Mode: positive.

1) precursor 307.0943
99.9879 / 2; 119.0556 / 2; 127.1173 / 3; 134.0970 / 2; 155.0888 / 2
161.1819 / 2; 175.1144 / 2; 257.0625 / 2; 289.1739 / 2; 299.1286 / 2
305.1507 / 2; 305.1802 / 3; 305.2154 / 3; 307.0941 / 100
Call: Best ion formula, uncertain: C17H16NaO4+. A better scan would help confirm this. RT = 4.9 min

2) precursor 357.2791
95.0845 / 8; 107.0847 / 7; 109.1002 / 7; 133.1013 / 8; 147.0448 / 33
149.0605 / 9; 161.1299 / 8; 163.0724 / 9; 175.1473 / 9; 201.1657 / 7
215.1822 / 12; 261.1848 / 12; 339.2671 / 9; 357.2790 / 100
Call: The ion is C24H37O2+. RT = 4.9 min

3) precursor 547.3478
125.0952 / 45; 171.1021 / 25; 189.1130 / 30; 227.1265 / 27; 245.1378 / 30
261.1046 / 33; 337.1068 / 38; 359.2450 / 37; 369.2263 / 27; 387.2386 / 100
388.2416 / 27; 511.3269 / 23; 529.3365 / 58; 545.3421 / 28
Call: Best ion formula, uncertain: C28H51O10+. RT = 4.9 min.
Assigned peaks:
  m/z 529.3365 C28H49O9+ loss of H2O
  m/z 511.3269 C28H47O8+ loss of 2 H2O
  m/z 387.2386 C20H35O7+
  m/z 369.2263 C20H33O6+
  m/z 245.1378 C12H21O5+
  m/z 227.1265 C12H19O4+
  m/z 171.1021 C9H15O3+
  m/z 125.0952 C8H13O+

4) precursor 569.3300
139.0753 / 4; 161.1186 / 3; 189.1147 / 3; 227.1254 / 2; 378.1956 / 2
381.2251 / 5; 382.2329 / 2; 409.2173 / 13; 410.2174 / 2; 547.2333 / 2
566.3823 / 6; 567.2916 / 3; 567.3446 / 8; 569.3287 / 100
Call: Best ion formula, uncertain: C28H50NaO10+. This ion alone may not settle the call. RT = 4.9 min

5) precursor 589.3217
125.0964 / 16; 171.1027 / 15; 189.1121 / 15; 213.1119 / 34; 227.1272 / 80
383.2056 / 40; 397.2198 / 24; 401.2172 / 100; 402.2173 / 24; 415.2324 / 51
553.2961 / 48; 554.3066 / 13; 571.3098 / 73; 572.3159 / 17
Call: Best ion formula, uncertain: C29H49O12+. RT = 4.9 min.
Assigned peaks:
  m/z 571.3098 C29H47O11+ loss of H2O
  m/z 554.3066 C29H46O10+•
  m/z 415.2324 C21H35O8+
  m/z 401.2172 C20H33O8+
  m/z 397.2198 C21H33O7+
  m/z 383.2056 C20H31O7+
  m/z 227.1272 C12H19O4+
  m/z 213.1119 C11H17O4+
  m/z 189.1121 C9H17O4+
  m/z 125.0964 C8H13O+

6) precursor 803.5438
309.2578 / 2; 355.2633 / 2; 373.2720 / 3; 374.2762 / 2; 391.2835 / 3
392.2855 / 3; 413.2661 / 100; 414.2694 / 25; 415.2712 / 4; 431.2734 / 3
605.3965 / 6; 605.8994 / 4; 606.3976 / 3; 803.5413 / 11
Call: The ion is C48H76NaO8+. A better scan would help confirm this. RT = 4.9 min

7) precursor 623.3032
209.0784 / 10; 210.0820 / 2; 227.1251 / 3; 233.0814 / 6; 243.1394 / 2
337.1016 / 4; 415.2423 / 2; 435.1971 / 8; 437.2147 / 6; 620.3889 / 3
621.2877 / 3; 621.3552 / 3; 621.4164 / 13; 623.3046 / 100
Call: Best ion formula, uncertain: C30H48NaO12+. RT = 5.0 min

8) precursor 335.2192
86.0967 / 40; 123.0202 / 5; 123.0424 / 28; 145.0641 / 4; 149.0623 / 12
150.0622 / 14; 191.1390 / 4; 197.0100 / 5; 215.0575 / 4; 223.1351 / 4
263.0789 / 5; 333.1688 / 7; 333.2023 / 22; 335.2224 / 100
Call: Low-mass fragments fit 86.0967 C5H12N+. Commonly read as 86.0967 (leucine or isoleucine immonium), though other structures fit. RT = 5.0 min

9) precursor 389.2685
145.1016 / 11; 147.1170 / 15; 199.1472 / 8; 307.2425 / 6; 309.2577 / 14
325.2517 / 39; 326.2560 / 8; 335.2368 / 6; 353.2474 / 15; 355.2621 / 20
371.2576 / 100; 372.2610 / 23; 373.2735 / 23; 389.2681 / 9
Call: Tentatively 3,12-Diketocholanic acid, CC(CCC(=O)O)C1CCC2C3CCC4CC(=O)CCC4(C)C3CC(=O)C12C or a related isomer (C24H36O4, [M+H]+). RT = 5.0 min.
Assigned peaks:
  m/z 389.2681 C24H37O4+ (precursor)
  m/z 371.2576 C24H35O3+ loss of H2O
  m/z 353.2474 C24H33O2+ loss of 2 H2O
  m/z 335.2368 C24H31O+ loss of 3 H2O
  m/z 325.2517 C23H33O+ loss of CH2O2 + H2O
  m/z 309.2577 C23H33+ loss of CH4O4
  m/z 307.2425 C23H31+ loss of CH6O4
  m/z 199.1472 C15H19+
  m/z 147.1170 C11H15+
  m/z 145.1016 C11H13+
Ranked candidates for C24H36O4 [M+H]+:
  3,12-Diketocholanic acid, CC(CCC(=O)O)C1CCC2C3CCC4CC(=O)CCC4(C)C3CC(=O)C12C 32%
  7,12-Dioxo-5beta-cholan-24-oic acid, CC(CCC(=O)O)C1CCC2C3C(=O)CC4CCCCC4(C)C3CC(=O)C12C 5%
  something else 63%

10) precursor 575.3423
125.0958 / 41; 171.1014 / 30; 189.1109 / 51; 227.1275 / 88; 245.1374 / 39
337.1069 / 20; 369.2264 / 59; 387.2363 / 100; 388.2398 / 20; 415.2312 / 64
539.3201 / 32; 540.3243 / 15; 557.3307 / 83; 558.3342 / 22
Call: Best ion formula, uncertain: C29H51O11+. RT = 5.0 min.
Assigned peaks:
  m/z 557.3307 C29H49O10+ loss of H2O
  m/z 539.3201 C29H47O9+ loss of 2 H2O
  m/z 415.2312 C21H35O8+
  m/z 387.2363 C20H35O7+
  m/z 369.2264 C20H33O6+
  m/z 245.1374 C12H21O5+
  m/z 227.1275 C12H19O4+
  m/z 189.1109 C9H17O4+
  m/z 171.1014 C9H15O3+
  m/z 125.0958 C8H13O+

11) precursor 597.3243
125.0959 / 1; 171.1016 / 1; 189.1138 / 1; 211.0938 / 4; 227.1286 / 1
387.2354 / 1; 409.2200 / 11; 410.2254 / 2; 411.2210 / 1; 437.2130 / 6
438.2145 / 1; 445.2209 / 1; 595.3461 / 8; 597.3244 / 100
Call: Best ion formula, uncertain: C29H50NaO11+. RT = 5.0 min.
Assigned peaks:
  m/z 597.3244 C29H50NaO11+ (precursor)
  m/z 437.2130 C21H34NaO8+
  m/z 411.2210 C18H35O10+
  m/z 211.0938 C9H16NaO4+
  m/z 171.1016 C9H15O3+
  m/z 125.0959 C8H13O+

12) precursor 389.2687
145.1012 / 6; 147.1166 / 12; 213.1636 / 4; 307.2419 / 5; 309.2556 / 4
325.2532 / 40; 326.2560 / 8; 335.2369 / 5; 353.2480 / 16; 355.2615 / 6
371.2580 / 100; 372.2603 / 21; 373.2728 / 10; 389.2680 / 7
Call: Tentatively 3,12-Diketocholanic acid, CC(CCC(=O)O)C1CCC2C3CCC4CC(=O)CCC4(C)C3CC(=O)C12C or a related isomer (C24H36O4, [M+H]+). RT = 5.0 min.
Assigned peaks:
  m/z 389.2680 C24H37O4+ (precursor)
  m/z 371.2580 C24H35O3+ loss of H2O
  m/z 353.2480 C24H33O2+ loss of 2 H2O
  m/z 335.2369 C24H31O+ loss of 3 H2O
  m/z 325.2532 C23H33O+ loss of CH2O2 + H2O
  m/z 307.2419 C23H31+ loss of CH6O4
  m/z 213.1636 C16H21+
  m/z 147.1166 C11H15+
  m/z 145.1012 C11H13+
Ranked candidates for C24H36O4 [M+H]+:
  3,12-Diketocholanic acid, CC(CCC(=O)O)C1CCC2C3CCC4CC(=O)CCC4(C)C3CC(=O)C12C 32%
  7,12-Dioxo-5beta-cholan-24-oic acid, CC(CCC(=O)O)C1CCC2C3C(=O)CC4CCCCC4(C)C3CC(=O)C12C 5%
  something else 63%

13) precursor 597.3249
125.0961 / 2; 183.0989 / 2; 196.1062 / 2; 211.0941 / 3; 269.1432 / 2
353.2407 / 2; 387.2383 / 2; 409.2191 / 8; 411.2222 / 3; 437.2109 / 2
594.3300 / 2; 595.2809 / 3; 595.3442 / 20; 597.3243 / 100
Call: The ion is C29H50NaO11+. A better scan would help confirm this. RT = 5.0 min

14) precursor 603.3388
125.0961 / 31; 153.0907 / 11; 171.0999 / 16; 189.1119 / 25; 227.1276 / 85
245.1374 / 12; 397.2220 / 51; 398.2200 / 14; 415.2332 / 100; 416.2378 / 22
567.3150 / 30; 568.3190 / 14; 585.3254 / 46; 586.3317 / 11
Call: Best ion formula, uncertain: C30H51O12+. RT = 5.1 min.
Assigned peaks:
  m/z 585.3254 C30H49O11+ loss of H2O
  m/z 567.3150 C30H47O10+ loss of 2 H2O
  m/z 415.2332 C21H35O8+
  m/z 397.2220 C21H33O7+
  m/z 245.1374 C12H21O5+
  m/z 227.1276 C12H19O4+
  m/z 189.1119 C9H17O4+
  m/z 153.0907 C9H13O2+
  m/z 125.0961 C8H13O+

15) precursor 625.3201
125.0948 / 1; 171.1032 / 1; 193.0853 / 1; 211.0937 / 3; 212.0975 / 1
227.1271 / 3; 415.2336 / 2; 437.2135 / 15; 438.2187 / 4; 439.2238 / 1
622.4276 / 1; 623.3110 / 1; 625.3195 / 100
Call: Best ion formula, uncertain: C30H50NaO12+. RT = 5.1 min.
Assigned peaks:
  m/z 625.3195 C30H50NaO12+ (precursor)
  m/z 437.2135 C21H34NaO8+
  m/z 415.2336 C21H35O8+
  m/z 227.1271 C12H19O4+
  m/z 211.0937 C9H16NaO4+
  m/z 193.0853 C11H13O3+

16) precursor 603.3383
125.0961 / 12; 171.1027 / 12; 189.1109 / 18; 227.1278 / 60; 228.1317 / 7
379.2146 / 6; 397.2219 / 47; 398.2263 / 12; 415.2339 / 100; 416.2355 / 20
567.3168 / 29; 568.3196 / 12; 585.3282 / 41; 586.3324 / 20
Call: The ion is C30H51O12+. RT = 5.1 min.
Assigned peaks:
  m/z 585.3282 C30H49O11+ loss of H2O
  m/z 567.3168 C30H47O10+ loss of 2 H2O
  m/z 397.2219 C21H33O7+
  m/z 227.1278 C12H19O4+
  m/z 189.1109 C9H17O4+
  m/z 125.0961 C8H13O+

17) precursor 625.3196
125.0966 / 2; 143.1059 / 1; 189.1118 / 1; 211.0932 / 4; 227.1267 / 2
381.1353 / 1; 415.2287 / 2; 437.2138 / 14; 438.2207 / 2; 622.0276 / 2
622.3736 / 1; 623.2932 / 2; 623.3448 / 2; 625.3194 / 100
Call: Best ion formula, uncertain: C30H50NaO12+. A better scan would help confirm this. RT = 5.1 min.
Assigned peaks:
  m/z 625.3194 C30H50NaO12+ (precursor)
  m/z 438.2207 C21H35NaO8+•
  m/z 437.2138 C21H34NaO8+
  m/z 415.2287 C19H36NaO8+
  m/z 381.1353 C13H26NaO11+
  m/z 227.1267 C12H19O4+
  m/z 211.0932 C9H16NaO4+
  m/z 189.1118 C9H17O4+
  m/z 143.1059 C8H15O2+
  m/z 125.0966 C8H13O+
Ranked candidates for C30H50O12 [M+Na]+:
  CC(CC(=O)O)OC1OC(COC(=O)C(C)(C)C)C(OC(=O)C(C)(C)C)C(OC(=O)C(C)(C)C)C1OC(=O)C(C)(C)C 14%
  something else 86%

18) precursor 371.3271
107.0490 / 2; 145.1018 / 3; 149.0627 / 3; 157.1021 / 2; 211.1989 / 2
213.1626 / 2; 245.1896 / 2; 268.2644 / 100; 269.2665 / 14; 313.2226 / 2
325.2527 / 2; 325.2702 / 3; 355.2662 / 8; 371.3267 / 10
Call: Best ion formula, uncertain: C21H43N2O3+. A better scan would help confirm this. RT = 5.1 min

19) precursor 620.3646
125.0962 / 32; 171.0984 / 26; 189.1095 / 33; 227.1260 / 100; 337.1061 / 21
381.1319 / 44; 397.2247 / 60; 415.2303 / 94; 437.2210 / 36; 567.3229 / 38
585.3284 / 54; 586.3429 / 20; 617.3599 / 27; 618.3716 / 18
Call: The ion is C30H54NO12+. RT = 5.1 min

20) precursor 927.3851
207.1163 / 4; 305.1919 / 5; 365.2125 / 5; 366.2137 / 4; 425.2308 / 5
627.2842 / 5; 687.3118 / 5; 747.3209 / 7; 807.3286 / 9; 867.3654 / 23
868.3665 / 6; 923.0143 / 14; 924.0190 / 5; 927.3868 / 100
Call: Mass differences fit C2H4O2 to 867.3654, C6H12O6 to 747.3209. RT = 5.1 min

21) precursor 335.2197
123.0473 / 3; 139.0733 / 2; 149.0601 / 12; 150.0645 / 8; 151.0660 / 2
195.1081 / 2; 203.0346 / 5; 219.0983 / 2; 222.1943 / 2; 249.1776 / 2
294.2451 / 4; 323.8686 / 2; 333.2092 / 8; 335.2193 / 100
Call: No annotation. RT = 5.1 min

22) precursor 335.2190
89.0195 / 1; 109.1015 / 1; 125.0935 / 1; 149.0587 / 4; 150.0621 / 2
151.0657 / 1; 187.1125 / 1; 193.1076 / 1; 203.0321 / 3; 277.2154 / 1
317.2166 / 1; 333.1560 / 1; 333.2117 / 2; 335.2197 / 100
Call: The ion is C18H32NaO4+. A better scan would help confirm this. RT = 5.1 min

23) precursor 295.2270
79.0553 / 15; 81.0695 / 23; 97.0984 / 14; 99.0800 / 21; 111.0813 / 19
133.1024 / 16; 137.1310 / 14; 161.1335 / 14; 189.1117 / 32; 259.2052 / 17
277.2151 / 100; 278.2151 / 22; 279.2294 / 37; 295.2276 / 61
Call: The ion is C18H31O3+. RT = 5.1 min

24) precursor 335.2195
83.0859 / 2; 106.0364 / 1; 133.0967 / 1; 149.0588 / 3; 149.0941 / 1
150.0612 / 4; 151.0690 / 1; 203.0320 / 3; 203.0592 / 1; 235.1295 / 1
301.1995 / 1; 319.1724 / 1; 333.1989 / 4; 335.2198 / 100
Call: The ion is C18H32NaO4+. A better scan would help confirm this. RT = 5.1 min

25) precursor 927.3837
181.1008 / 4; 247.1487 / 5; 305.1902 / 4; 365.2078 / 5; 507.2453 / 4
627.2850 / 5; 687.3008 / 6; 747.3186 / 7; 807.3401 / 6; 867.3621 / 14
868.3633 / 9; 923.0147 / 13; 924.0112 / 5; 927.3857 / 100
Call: Mass differences fit C2H4O2 to 867.3621, C6H12O6 to 747.3186. RT = 5.1 min

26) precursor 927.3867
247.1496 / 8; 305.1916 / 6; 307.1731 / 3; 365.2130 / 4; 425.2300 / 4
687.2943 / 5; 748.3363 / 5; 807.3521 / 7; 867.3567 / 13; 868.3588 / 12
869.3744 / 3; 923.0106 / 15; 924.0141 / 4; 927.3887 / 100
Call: Unassigned. RT = 5.1 min

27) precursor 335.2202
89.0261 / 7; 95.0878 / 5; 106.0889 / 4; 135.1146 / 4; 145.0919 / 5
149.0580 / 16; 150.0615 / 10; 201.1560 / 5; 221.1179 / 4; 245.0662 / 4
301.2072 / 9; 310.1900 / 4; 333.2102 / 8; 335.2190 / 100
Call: The ion is C18H32NaO4+. A better scan would help confirm this. RT = 5.1 min

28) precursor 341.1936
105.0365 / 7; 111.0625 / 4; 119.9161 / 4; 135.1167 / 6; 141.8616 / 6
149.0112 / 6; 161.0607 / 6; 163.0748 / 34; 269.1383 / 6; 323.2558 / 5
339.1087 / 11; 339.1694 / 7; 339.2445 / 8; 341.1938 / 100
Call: Low-mass fragments fit 135.1167 C10H15+. RT = 5.2 min

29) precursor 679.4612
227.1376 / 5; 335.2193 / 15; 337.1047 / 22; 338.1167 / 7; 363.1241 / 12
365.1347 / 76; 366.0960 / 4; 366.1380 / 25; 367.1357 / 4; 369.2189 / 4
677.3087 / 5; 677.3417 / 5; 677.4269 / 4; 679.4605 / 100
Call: Best ion formula, uncertain: C33H68NaO12+. This ion alone may not settle the call. RT = 5.2 min

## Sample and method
Organism or sample type: Homo sapiens
Instrument: maXis
Material: feces
Dataset: Danone fermentation study
